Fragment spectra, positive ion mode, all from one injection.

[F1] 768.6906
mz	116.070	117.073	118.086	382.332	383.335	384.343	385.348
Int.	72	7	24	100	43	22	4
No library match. Formula: undetermined. Fragments with one fitting formula: 118.086 C5H12NO2+, 116.070 C5H10NO2+. Elutes at 550 s.

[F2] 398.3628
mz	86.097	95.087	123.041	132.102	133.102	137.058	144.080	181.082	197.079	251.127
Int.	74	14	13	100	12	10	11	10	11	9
Best ion formula, uncertain: C24H48NO3+. A better scan would help confirm this. (p = 0.86). Elutes at 554 s.
Peak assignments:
- 86.097 = C5H12N+
- 132.102 = C6H14NO2+
Ranked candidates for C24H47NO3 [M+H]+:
- octadecyl 4-acetamidobutanoate, CCCCCCCCCCCCCCCCCCOC(=O)CCCNC(C)=O: 0.07
- GABA-C20:0, CCCCCCCCCCCCCCCCCCCC(=O)NCCCC(=O)O (in silico): 0.03
- other: 0.90

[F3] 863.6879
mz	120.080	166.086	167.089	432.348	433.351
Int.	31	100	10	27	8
Tentatively N-Stearoyl phenylalanine, CCCCCCCCCCCCCCCCCC(=O)NC(Cc1ccccc1)C(=O)O or a related isomer (C27H45NO3, [2M+H]+). Another ion of the same compound would help confirm this. (p = 0.51). Elutes at 557 s.
Peak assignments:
- 120.080 = C8H10N+
- 166.086 = C9H12NO2+
- 432.348 = C30H44N2+•

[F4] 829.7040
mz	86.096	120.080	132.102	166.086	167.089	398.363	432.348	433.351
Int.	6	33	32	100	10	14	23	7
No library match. Formula: undetermined. Fragments with one fitting formula: 166.086 C9H12NO2+, 132.102 C6H14NO2+, 120.080 C8H10N+, 86.096 C5H12N+. Elutes at 558 s.

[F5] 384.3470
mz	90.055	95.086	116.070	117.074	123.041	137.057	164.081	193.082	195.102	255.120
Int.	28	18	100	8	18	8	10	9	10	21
Tentatively N-Stearoyl valine, CCCCCCCCCCCCCCCCCC(=O)NC(C(=O)O)C(C)C or a related isomer (C23H45NO3, [M+H]+). (p = 0.52). Elutes at 563 s.
Peak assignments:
- 90.055 = C3H8NO2+
- 116.070 = C5H10NO2+

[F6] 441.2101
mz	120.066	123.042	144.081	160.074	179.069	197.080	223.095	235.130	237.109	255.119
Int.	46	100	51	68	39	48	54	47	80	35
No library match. Formula: undetermined. Elutes at 566 s.

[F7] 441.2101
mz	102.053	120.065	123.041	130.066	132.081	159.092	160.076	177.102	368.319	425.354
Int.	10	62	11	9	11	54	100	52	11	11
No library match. Formula: undetermined. Fragments with one fitting formula: 159.092 C10H11N2+, 132.081 C9H10N+, 120.065 C4H10NO3+. Elutes at 568 s.

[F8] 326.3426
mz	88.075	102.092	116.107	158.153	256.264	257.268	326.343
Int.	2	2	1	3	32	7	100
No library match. Candidate ion formulas, none certain: C21H44NO+ (57% of fragment height). Top candidate: [M+H]+ of C21H43NO. If C21H44NO+: fragments: 256.264 C16H34NO+, 158.153 C9H20NO+, 116.107 C6H14NO+, 102.092 C5H12NO+, 88.075 C4H10NO+. Elutes at 569 s.

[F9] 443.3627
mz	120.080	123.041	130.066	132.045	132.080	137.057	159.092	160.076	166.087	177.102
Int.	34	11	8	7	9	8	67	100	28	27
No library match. Formula: undetermined. Fragments with one fitting formula: 132.080 C9H10N+, 120.080 C8H10N+. Elutes at 572 s.

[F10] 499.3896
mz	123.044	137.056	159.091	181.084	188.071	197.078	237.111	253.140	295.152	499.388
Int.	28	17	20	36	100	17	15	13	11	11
Ion C31H51N2O3+, likely [M+H]+ of C31H50N2O3; structure open. (p = 0.83). Elutes at 575 s.
Peak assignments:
- 159.091 = C10H11N2+
- 188.071 = C11H10NO2+
- 499.388 = precursor

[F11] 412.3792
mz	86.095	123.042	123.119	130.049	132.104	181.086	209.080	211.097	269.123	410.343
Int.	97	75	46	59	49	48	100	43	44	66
Ion formula C25H50NO3+; adduct and structure open. A better scan would help confirm this. Much of the strong signal is not assigned to this ion. Elutes at 575 s.

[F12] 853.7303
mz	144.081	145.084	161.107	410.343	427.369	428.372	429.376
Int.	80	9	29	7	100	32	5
The ion at 427.369 would be the monomer if this is a proton-bound dimer. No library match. Formula: undetermined. Fragments with one fitting formula: 161.107 C10H13N2+, 144.081 C10H10N+. Elutes at 576 s.

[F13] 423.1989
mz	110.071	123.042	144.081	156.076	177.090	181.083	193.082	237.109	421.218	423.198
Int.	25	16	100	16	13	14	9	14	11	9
Best ion formula, uncertain: C20H32NaO8+. A better scan would help confirm this. Much of the strong signal is not assigned to this ion. Elutes at 583 s.

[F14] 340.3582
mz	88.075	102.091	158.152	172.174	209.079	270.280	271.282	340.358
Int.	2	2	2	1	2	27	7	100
Ion formula C22H46NO+; adduct and structure open. A better scan would help confirm this. Elutes at 588 s.

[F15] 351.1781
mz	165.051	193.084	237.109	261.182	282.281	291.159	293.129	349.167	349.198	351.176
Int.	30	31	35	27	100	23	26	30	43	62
Best ion formula, uncertain: C17H28NaO6+. This spectrum alone may not be enough to confirm it. Elutes at 593 s.

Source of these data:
MS platform: maXis
Material: synthetic N-acyl amide mixture from C18:0 fatty acid
Run type: standard
Method: LC-MS/MS positive mode, maXis Q-ToF
Study: Synthetic mixtures of acyl amides
